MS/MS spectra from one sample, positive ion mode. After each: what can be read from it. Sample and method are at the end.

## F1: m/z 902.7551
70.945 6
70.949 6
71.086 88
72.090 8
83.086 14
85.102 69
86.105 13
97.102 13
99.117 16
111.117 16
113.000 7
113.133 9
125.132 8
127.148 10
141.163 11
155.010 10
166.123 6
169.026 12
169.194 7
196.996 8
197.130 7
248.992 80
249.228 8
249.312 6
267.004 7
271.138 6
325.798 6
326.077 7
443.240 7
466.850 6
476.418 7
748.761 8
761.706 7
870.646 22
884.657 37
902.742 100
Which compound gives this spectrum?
Small ions: 166.123 C10H16NO+, 127.148 C9H19+, 113.133 C8H17+, 111.117 C8H15+, 99.117 C7H15+, 97.102 C7H13+, 85.102 C6H13+, 83.086 C6H11+, 71.086 C5H11+. Formula: undetermined. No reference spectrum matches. RT 31.1 min.

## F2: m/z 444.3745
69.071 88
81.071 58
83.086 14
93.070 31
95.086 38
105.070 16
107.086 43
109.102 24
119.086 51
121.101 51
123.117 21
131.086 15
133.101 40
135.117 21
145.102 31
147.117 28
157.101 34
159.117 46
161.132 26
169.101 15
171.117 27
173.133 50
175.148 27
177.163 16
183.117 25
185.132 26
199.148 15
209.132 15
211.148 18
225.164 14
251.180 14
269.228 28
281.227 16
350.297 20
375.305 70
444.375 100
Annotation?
Small ions: 173.133 C13H17+, 169.101 C13H13+, 147.117 C11H15+, 145.102 C11H13+, 135.117 C10H15+, 133.101 C10H13+, 131.086 C10H11+, 123.117 C9H15+, 121.101 C9H13+, 119.086 C9H11+, 109.102 C8H13+, 107.086 C8H11+, 105.070 C8H9+, 95.086 C7H11+, 93.070 C7H9+, 83.086 C6H11+, 81.071 C6H9+, 69.071 C5H9+. Formula: undetermined. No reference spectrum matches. RT 31.2 min.

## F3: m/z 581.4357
67.055 12 C5H7+
69.071 100 C5H9+
81.070 83 C6H9+
83.086 16 C6H11+
93.070 24 C7H9+
95.086 51 C7H11+
105.070 23 C8H9+
107.086 32 C8H11+
109.095 11
109.101 49 C8H13+
119.086 50 C9H11+
121.102 35 C9H13+
123.117 26 C9H15+
131.085 15 C10H11+
131.957 11
133.101 38 C10H13+
135.117 27 C10H15+
137.132 12 C10H17+
145.101 46 C11H13+
147.117 35 C11H15+
157.101 33 C12H13+
159.117 27 C12H15+
169.101 21 C13H13+
171.116 30
173.133 19 C13H17+
175.147 13
183.117 22 C14H15+
185.132 17 C14H17+
187.149 11 C14H19+
197.132 24 C15H17+
199.149 15 C15H19+
209.133 19 C16H17+
211.148 18 C16H19+
223.148 18 C17H19+
263.179 10
535.434 12 C40H55+
Best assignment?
Best ion formula, uncertain: C41H57O2+. RT 31.2 min.

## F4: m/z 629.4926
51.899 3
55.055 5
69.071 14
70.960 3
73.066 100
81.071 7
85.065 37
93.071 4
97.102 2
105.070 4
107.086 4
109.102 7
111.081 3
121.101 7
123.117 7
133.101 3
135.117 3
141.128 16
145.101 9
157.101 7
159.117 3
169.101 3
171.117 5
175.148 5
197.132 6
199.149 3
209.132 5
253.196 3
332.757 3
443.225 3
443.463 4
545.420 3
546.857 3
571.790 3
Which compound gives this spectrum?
Small ions: 141.128 C9H17O+, 123.117 C9H15+, 109.102 C8H13+, 85.065 C5H9O+, 81.071 C6H9+, 73.066 C4H9O+. Formula: undetermined. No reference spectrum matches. RT 31.2 min.

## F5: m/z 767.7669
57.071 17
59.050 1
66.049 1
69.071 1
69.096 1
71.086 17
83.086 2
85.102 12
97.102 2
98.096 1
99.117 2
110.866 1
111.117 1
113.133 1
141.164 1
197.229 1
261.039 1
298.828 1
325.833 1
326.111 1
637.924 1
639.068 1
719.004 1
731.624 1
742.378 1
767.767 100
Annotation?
Small ions: 141.164 C10H21+, 113.133 C8H17+, 111.117 C8H15+, 99.117 C7H15+, 97.102 C7H13+, 85.102 C6H13+, 83.086 C6H11+, 71.086 C5H11+, 69.071 C5H9+. Formula: undetermined. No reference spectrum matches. RT 31.2 min.

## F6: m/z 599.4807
69.071 30 C5H9+
73.066 100 C4H9O+
81.070 20 C6H9+
83.086 4 C6H11+
85.065 8 C5H9O+
93.070 7 C7H9+
95.086 10 C7H11+
105.070 7 C8H9+
107.086 9 C8H11+
109.102 11 C8H13+
119.086 15 C9H11+
121.101 12 C9H13+
123.117 11 C9H15+
133.101 9 C10H13+
135.117 8 C10H15+
141.127 14 C9H17O+
145.101 14 C11H13+
147.117 5 C11H15+
157.101 9 C12H13+
159.117 7 C12H15+
171.117 7 C13H15+
173.133 5 C13H17+
183.117 8 C14H15+
185.132 6
187.149 6 C14H19+
197.132 9
199.148 6 C15H19+
203.179 5 C15H23+
209.133 5 C16H17+
211.148 6
223.148 5 C17H19+
255.210 4
413.318 5
535.429 6
567.459 5 C41H59O+
599.477 10
Best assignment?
Best ion formula, uncertain: C42H63O2+. RT 31.3 min.
Possible structures for C42H62O2 [M+H]+ (probability): 3,4-Dihydrospirilloxanthin, COC(C)(C)CC=CC(C)=CC=CC(C)=CC=CC(C)=CC=CC=C(C)C=CC=C(C)C=CC=C(C)CCCC(C)(C)OC, p=0.06; COC(C)(C)C1CCC(C)(OC)C1C=CC(C)=CC=CC(C)=CC=CC=C(C)C=CC=C(C)C=CC=C(C)CCC=C(C)C, p=0.05; none of these, p=0.89

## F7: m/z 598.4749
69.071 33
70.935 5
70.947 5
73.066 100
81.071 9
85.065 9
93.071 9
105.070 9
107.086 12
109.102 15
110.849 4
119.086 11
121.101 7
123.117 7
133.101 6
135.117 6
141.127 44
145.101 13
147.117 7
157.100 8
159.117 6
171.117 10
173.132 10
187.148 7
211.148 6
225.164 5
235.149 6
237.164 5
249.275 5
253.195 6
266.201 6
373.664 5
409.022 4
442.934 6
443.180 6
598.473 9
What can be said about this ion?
Small ions: 171.117 C13H15+, 147.117 C11H15+, 135.117 C10H15+, 133.101 C10H13+, 123.117 C9H15+, 121.101 C9H13+, 119.086 C9H11+, 109.102 C8H13+, 107.086 C8H11+, 105.070 C8H9+, 93.071 C7H9+, 85.065 C5H9O+, 81.071 C6H9+, 73.066 C4H9O+, 69.071 C5H9+. Formula: undetermined. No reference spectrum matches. RT 31.4 min.

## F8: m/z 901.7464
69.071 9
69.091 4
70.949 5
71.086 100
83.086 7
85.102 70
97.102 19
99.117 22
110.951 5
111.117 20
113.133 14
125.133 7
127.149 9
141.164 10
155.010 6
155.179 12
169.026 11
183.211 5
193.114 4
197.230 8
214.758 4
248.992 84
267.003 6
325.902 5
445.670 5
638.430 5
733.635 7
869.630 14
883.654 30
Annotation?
Small ions: 127.149 C9H19+, 125.133 C9H17+, 113.133 C8H17+, 111.117 C8H15+, 99.117 C7H15+, 97.102 C7H13+, 85.102 C6H13+, 83.086 C6H11+, 71.086 C5H11+, 69.071 C5H9+. Formula: undetermined. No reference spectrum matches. RT 31.5 min.

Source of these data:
Organism or sample type: Natronolimnobius baerhuensis
Instrument: Q Exactive
Study design: Intact polar lipids of haloarchaea isolated from hypersaline lakes were profiled by LC-MS/MS. Each species or strain was run once, so the design compares organisms without replicates.
This injection: material: archaeal cells, intact polar lipids; strain: JCM 12253
Study: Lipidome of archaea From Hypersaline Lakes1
